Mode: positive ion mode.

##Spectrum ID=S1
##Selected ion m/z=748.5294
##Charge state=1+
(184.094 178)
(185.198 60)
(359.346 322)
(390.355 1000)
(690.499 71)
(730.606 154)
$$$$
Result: The ion is C43H75NO7P+. A better scan would help confirm this. Eluted at 19.2 min.

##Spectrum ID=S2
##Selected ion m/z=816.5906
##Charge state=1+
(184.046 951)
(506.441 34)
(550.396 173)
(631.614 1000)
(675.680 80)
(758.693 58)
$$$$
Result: Best ion formula, uncertain: C48H83NO7P+. A better scan would help confirm this. Eluted at 19.4 min.

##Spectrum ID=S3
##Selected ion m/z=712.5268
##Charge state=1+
(95.086 64) <C7H11+>
(97.065 44) <C6H9O+>
(97.101 39)
(109.102 41) <C8H13+>
(120.966 90)
(121.102 43) <C9H13+>
(135.117 40)
(146.982 1000) <C2H5NaO4P+>
(164.009 187) <C2H8NNaO4P+>
(279.269 321) <C19H35O+>
(507.479 280) <C33H63O3+>
(529.461 126)
(549.490 130) <C35H65O4+>
(571.471 164)
(653.454 836) <C35H67NaO7P+>
(712.528 130) <C38H76NNaO7P+ (precursor)>
$$$$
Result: Probably PC O-30:1, C38H76NO7P, as [M+Na]+. Eluted at 19.5 min.

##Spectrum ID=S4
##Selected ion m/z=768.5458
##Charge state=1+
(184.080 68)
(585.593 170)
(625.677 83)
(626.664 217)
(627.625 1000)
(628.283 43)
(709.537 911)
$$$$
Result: The ion is C43H77NO8P+. The selected precursor is its M+2 isotope peak. Eluted at 19.5 min.

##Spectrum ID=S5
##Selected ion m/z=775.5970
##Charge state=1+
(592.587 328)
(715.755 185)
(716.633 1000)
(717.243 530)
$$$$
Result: Best ion formula, uncertain: C42H84N2O8P+. A better scan would help confirm this. Eluted at 19.6 min.

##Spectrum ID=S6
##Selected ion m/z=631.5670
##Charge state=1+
(93.070 76) <C7H9+>
(95.086 598) <C7H11+>
(97.065 137) <C6H9O+>
(97.101 204) <C7H13+>
(107.086 89) <C8H11+>
(109.101 374) <C8H13+>
(111.117 107) <C8H15+>
(121.101 137) <C9H13+>
(123.117 194) <C9H15+>
(133.101 100) <C10H13+>
(135.117 87) <C10H15+>
(137.133 82) <C10H17+>
(161.133 118) <C12H17+>
(267.269 108) <C18H35O+>
(273.258 124) <C20H33+>
(341.306 1000) <C21H41O3+>
(395.316 130) <C24H43O4+>
(631.567 709) <C41H75O4+ (precursor)>
$$$$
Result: C41H75O4+; most likely C41H76O5 as [M+H-H2O]+. No structure assigned. Likely class: Glycerolipids. Eluted at 19.7 min.

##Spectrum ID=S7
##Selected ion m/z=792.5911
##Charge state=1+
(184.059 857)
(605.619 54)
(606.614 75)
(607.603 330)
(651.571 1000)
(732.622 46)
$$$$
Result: Best ion formula, uncertain: C46H83NO7P+. A better scan would help confirm this. Eluted at 19.7 min.

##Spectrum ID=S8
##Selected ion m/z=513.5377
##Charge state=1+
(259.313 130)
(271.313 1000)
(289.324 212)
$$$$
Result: Likely inorganic or metal-containing ion. A better scan would help confirm this. Eluted at 19.8 min.

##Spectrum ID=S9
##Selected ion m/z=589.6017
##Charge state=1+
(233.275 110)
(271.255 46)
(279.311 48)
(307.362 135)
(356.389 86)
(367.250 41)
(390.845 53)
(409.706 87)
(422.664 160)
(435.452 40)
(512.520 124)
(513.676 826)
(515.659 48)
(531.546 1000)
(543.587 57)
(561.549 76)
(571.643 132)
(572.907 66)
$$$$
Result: Likely inorganic or metal-containing ion. Eluted at 19.8 min.

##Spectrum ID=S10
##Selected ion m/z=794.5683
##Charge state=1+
(146.982 447) <C2H5NaO4P+>
(184.074 1000)
(185.077 151)
(186.078 35)
(589.521 197) <C38H69O4+>
(611.503 298)
(735.495 92) <C40H73NaO8P+>
$$$$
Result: Best ion formula, uncertain: C43H82NNaO8P+. Likely class: Glycerophospholipids. Eluted at 19.9 min.

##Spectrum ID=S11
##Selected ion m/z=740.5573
(146.982 270) <C2H5NaO4P+>
(535.510 364) <C35H67O3+>
(557.492 157) <C35H66NaO3+>
(681.485 1000) <C37H71NaO7P+>
(740.558 248) <C40H80NNaO7P+ (precursor)>
$$$$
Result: Tentatively the lipid PC O-32:1 (C40H80NO7P, [M+Na]+). Eluted at 19.9 min.

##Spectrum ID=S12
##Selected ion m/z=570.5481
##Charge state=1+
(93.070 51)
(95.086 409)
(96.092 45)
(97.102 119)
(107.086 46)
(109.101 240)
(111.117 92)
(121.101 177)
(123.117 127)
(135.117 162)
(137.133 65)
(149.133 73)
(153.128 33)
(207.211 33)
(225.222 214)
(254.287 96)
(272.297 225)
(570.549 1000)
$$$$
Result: Small ions: 153.128 C10H17O+, 149.133 C11H17+, 137.133 C10H17+, 135.117 C10H15+, 123.117 C9H15+, 121.101 C9H13+, 111.117 C8H15+, 109.101 C8H13+, 107.086 C8H11+, 97.102 C7H13+, 95.086 C7H11+, 93.070 C7H9+. Eluted at 20.0 min.

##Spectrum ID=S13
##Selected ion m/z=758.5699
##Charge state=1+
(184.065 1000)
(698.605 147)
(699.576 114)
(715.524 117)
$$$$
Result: Best ion formula, uncertain: C42H81NO8P+. A better scan would help confirm this. Eluted at 20.0 min.

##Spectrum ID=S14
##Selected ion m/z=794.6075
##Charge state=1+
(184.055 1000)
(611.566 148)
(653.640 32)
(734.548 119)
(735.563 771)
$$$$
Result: Best ion formula, uncertain: C46H85NO7P+. A better scan would help confirm this. Eluted at 20.2 min.

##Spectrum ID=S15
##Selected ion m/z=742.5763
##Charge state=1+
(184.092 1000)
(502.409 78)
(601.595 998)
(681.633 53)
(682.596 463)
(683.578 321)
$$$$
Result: Best ion formula, uncertain: C42H81NO7P+. Eluted at 20.2 min.

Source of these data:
Species: Homo sapiens
Acquired on: LTQ Orbitrap Velos
Material: cells
Time: 48 h
Strain: HEK293T
Dataset: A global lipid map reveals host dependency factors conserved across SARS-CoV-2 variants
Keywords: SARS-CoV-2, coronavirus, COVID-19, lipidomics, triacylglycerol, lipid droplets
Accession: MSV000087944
